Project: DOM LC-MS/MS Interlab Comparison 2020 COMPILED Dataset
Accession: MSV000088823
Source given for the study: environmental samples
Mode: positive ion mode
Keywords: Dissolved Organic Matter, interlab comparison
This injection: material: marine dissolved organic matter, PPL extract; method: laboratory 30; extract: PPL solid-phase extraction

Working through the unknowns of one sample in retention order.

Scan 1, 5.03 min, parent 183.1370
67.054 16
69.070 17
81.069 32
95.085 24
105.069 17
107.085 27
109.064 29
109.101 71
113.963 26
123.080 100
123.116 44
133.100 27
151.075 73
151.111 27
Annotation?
Neutral losses: CH4O to 151.111, C2H4O2 to 123.116. Fragments: 123.080 C8H11O+, 109.101 C8H13+. Likely formula C11H18O2 ([M+H]+, ion C11H19O2+). Estimated probability 0.78.

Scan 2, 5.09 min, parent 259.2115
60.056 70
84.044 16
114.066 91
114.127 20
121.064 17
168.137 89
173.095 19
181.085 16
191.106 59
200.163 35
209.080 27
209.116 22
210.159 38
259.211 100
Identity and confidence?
Likely formula C12H26N4O2 ([M+H]+, ion C12H27N4O2+). Class: Carboxylic acids and derivatives. A better scan would help confirm this. Estimated probability 0.72.

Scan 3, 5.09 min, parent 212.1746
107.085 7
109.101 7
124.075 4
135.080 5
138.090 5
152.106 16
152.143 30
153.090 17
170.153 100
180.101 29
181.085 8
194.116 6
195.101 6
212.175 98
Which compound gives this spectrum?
Fragments: 170.153 C10H20NO+, 152.143 C10H18N+, 152.106 C9H14NO+, 107.085 C8H11+. Tentative composition C11H22N3O+. Estimated probability 0.76.

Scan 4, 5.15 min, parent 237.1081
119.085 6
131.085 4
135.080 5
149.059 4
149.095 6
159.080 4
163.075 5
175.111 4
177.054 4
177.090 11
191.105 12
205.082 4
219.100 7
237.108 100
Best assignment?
Neutral losses: CH4O to 205.082. The ion is C11H18NaO4+. This ion alone may not settle the call. Estimated probability 0.91.

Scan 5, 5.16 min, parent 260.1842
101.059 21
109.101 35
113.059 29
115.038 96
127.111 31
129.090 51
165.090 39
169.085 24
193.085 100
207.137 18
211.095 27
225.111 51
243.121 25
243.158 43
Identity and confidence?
Neutral losses: NH3 to 243.158. Fragment formulas: 129.090 C7H13O2+, 115.038 C5H7O3+. Likely formula C13H22O4 ([M+NH4]+, ion C13H26NO4+). Estimated probability 0.90.

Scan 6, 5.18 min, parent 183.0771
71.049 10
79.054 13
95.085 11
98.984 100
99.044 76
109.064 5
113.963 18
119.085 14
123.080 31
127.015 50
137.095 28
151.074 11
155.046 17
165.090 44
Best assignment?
Neutral losses: C2H4 to 155.046, C4H8 to 127.015. Main product ions: 127.015 C2H8O4P+, 98.984 H4O4P+. Tentatively Triethyl phosphate, CCOP(=O)(OCC)OCC or a related isomer (C6H15O4P, [M+H]+).

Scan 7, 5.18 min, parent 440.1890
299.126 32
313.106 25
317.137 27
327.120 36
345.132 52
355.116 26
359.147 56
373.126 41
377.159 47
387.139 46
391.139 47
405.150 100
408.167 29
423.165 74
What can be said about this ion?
Assigned ions: 373.126 C20H21O7+, 359.147 C20H23O6+, 345.132 C19H21O6+, 327.120 C19H19O5+, 317.137 C18H21O5+, 299.126 C18H19O4+. Likely formula C21H26O9 ([M+NH4]+, ion C21H30NO9+). Estimated probability 0.94.

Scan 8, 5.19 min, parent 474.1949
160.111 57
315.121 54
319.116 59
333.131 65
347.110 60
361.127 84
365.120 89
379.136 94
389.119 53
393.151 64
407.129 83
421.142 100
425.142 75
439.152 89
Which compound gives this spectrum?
Fragments: 425.142 C20H25O10+, 379.136 C19H23O8+, 361.127 C19H21O7+. The ion is C21H32NO11+. Estimated probability 0.97.

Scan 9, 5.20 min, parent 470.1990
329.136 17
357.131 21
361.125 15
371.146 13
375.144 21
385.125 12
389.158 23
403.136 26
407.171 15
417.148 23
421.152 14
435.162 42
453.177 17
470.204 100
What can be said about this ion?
Neutral losses: H2O + NH3 to 435.162. Formula: undetermined. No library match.

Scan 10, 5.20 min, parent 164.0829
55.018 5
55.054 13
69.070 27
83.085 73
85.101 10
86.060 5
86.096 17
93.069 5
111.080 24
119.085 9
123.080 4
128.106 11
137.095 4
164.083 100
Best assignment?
Neutral losses: HCl to 128.106. Low-mass fragments fit 111.080 C7H11O+, 83.085 C6H11+, 69.070 C5H9+. Formula: undetermined. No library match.

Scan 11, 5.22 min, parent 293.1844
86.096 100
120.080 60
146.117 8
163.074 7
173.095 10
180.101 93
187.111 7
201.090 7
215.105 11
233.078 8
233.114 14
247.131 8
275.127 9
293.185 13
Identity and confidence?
Fragments: 180.101 C10H14NO2+, 86.096 C5H12N+. Tentatively COC(=O)C(Cc1ccccc1)NC(=O)C(N)CC(C)C or a related isomer (C16H24N2O3, [M+H]+). Class: Carboxylic acids and derivatives. Estimated probability 0.52.
Ranked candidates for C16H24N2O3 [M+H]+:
COC(=O)C(Cc1ccccc1)NC(=O)C(N)CC(C)C (0.39)
something else (0.61)

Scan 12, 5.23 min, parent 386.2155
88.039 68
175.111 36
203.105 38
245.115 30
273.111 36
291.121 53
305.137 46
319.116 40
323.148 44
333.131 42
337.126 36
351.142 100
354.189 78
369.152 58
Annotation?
Neutral losses: CH4O to 354.189. Peaks explained: 354.189 C18H28NO6+, 291.121 C16H19O5+, 88.039 C3H6NO2+. Likely formula C19H31NO7 ([M+H]+, ion C19H32NO7+). Estimated probability 0.76.

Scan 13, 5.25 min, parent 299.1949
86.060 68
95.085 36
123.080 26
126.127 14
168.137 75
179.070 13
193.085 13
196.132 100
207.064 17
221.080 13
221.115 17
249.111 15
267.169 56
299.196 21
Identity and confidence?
Neutral losses: CH4O to 267.169. Tentative composition C15H27N2O4+. This ion alone may not settle the call. Estimated probability 0.55.

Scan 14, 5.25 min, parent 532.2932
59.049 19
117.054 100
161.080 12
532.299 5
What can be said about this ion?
Main product ions: 161.080 C7H13O4+, 117.054 C5H9O3+, 59.049 C3H7O+. [M+NH4]+ of C22H42O13, probably COC(=O)COCCOCCOCCOCCOCCOCCOCCOCCOCC(=O)OC. Class: Carboxylic acids and derivatives. Estimated probability 0.74.
Ranked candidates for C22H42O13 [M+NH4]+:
COC(=O)COCCOCCOCCOCCOCCOCCOCCOCCOCC(=O)OC (0.74)
O=C(O)CCOCCOCCOCCOCCOCCOCCOCCOCCOCCC(=O)O (0.03)
something else (0.23)

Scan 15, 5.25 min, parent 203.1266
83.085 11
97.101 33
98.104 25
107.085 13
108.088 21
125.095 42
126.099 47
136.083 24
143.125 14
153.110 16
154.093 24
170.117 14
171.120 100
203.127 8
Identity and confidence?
Assigned ions: 125.095 C8H13O+, 107.085 C8H11+, 97.101 C7H13+. The ion is C10H19O4+. Some main peaks are unassigned, so the spectrum may be mixed.

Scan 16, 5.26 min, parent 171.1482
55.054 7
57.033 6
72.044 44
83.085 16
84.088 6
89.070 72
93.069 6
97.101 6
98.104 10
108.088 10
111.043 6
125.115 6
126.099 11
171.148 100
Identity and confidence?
Assigned ions: 89.070 C3H9N2O+, 72.044 C3H6NO+. Tentatively 3-Cyclohexyl-1,1-dimethylurea, CN(C)C(=O)NC1CCCCC1 or a related isomer (C9H18N2O, [M+H]+). Estimated probability 0.52.
Ranked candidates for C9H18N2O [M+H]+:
3-Cyclohexyl-1,1-dimethylurea, CN(C)C(=O)NC1CCCCC1 (0.30)
something else (0.70)

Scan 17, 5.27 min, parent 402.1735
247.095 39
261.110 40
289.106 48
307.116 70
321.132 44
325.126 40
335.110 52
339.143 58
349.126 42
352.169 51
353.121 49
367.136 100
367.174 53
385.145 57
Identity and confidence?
Neutral losses: H2O + NH3 to 367.136. Ranked ion formulas (unconfirmed): C18H28NO9+ (score 0.82, explains 71%). If C18H28NO9+: fragment formulas: 367.136 C18H23O8+, 339.143 C17H23O7+, 307.116 C16H19O6+. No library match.

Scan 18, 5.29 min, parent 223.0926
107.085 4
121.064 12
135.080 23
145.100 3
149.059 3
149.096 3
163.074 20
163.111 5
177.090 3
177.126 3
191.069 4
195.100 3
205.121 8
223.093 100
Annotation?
Main product ions: 163.074 C10H11O2+, 135.080 C9H11O+, 121.064 C8H9O+, 107.085 C8H11+. Likely formula C10H16O4 ([M+Na]+, ion C10H16NaO4+). Estimated probability 0.87.
Ranked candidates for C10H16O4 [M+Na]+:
Camphoric acid, CC1(C(=O)O)CCC(C(=O)O)C1(C)C (0.10)
something else (0.90)

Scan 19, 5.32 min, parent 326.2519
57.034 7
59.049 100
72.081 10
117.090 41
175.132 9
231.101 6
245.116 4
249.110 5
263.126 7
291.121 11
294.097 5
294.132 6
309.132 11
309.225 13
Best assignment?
Neutral losses: NH3 to 309.225. Fragment formulas: 117.090 C6H13O2+, 59.049 C3H7O+. [M+NH4]+ of C15H32O6; probably PPG (5), CC(O)COC(C)COC(C)COC(C)COC(C)CO or a near isomer. Estimated probability 0.86.
Ranked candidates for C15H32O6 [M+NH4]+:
PPG (5), CC(O)COC(C)COC(C)COC(C)COC(C)CO (0.41)
OCCCOCCCOCCCOCCCOCCCO (0.07)
CC(O)COC(C)COCC(C)OCC(C)OCC(C)O (0.05)
CC(O)COCC(C)OC(C)COCC(C)OC(C)CO (0.04)
something else (0.43)

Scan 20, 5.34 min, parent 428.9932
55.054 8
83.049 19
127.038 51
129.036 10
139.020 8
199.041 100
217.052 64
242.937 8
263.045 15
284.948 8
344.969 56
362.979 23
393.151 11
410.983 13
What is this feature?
Neutral losses: H2O to 410.983. Low-mass fragments fit 127.038 C6H7O3+, 83.049 C5H7O+, 55.054 C4H7+. Formula: undetermined. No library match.

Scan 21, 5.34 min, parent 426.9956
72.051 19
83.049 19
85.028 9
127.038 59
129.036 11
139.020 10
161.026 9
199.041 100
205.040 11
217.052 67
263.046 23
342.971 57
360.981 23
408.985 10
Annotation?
Neutral losses: H2O to 408.985. Low-mass fragments fit 127.038 C6H7O3+, 85.028 C4H5O2+, 83.049 C5H7O+. Formula: undetermined. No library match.

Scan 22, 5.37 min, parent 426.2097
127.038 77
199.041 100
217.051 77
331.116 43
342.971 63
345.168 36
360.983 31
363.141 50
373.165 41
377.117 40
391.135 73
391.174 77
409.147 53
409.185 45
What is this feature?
Peaks explained: 363.141 C19H23O7+, 345.168 C20H25O5+, 331.116 C18H19O6+, 127.038 C6H7O3+. The ion is C21H32NO8+.

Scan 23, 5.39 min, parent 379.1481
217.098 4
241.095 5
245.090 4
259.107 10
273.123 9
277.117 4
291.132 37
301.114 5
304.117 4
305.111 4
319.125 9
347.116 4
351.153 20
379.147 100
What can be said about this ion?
Neutral losses: CO to 351.153, C2H5NO2 to 304.117. Assigned ions: 351.153 C17H23N2O6+, 291.132 C15H19N2O4+, 273.123 C15H17N2O3+. Tentative composition C18H23N2O7+. Estimated probability 0.89.

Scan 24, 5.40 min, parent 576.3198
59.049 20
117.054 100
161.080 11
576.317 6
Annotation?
Fragments: 161.080 C7H13O4+, 117.054 C5H9O3+, 59.049 C3H7O+. [M+NH4]+ of C24H46O14; best candidate, uncertain: COC(=O)COCCOCCOCCOCCOCCOCCOCCOCCOCCOCC(=O)OC. Class: Carboxylic acids and derivatives. Estimated probability 0.55.
Ranked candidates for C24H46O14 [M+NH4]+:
COC(=O)COCCOCCOCCOCCOCCOCCOCCOCCOCCOCC(=O)OC (0.55)
O=C(O)CCOCCOCCOCCOCCOCCOCCOCCOCCOCCOCCC(=O)O (0.08)
something else (0.37)

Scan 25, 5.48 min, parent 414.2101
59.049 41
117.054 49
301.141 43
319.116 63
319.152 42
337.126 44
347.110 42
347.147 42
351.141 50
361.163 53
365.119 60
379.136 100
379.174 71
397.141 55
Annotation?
Neutral losses: H2O + NH3 to 379.174. Main product ions: 379.174 C20H27O7+, 319.116 C17H19O6+. Likely formula C20H28O8 ([M+NH4]+, ion C20H32NO8+). Estimated probability 0.98.

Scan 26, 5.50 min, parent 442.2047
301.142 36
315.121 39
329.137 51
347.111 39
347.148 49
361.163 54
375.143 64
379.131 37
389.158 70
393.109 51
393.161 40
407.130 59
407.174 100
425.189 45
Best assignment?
Main product ions: 389.158 C21H25O7+, 361.163 C20H25O6+. Likely formula C21H28O9 ([M+NH4]+, ion C21H32NO9+).

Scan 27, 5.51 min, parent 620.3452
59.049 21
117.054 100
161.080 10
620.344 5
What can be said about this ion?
Peaks explained: 161.080 C7H13O4+, 117.054 C5H9O3+, 59.049 C3H7O+. [M+NH4]+ of C26H50O15; best candidate, uncertain: COC(=O)COCCOCCOCCOCCOCCOCCOCCOCCOCCOCCOCC(=O)OC. Estimated probability 0.60.
Ranked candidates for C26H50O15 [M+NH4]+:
COC(=O)COCCOCCOCCOCCOCCOCCOCCOCCOCCOCCOCC(=O)OC (0.60)
O=C(O)CCOCCOCCOCCOCCOCCOCCOCCOCCOCCOCCOCCC(=O)O (0.04)
something else (0.36)

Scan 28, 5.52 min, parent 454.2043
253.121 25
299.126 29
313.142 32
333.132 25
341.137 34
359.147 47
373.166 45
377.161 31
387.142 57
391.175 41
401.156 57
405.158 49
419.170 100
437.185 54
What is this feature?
Peaks explained: 387.142 C21H23O7+, 359.147 C20H23O6+, 341.137 C20H21O5+, 333.132 C18H21O6+, 313.142 C19H21O4+. Likely formula C22H28O9 ([M+NH4]+, ion C22H32NO9+). Estimated probability 0.94.

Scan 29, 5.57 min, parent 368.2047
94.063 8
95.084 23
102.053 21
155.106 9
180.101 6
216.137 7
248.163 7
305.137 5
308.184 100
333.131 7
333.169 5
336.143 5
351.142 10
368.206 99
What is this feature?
Neutral losses: C2H4O2 to 308.184. Fragment formulas: 308.184 C17H26NO4+, 305.137 C17H21O5+, 248.163 C15H22NO2+, 216.137 C14H18NO+, 180.101 C10H14NO2+, 155.106 C9H15O2+. Likely formula C19H29NO6 ([M+H]+, ion C19H30NO6+). Estimated probability 0.80.
